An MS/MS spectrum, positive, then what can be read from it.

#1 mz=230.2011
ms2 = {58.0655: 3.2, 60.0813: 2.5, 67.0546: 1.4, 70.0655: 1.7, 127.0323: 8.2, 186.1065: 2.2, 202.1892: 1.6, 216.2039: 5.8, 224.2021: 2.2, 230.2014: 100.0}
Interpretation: Unknown. tR 3.9 min.

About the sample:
Source given for the study: environmental samples
Instrument: Q Exactive
Method: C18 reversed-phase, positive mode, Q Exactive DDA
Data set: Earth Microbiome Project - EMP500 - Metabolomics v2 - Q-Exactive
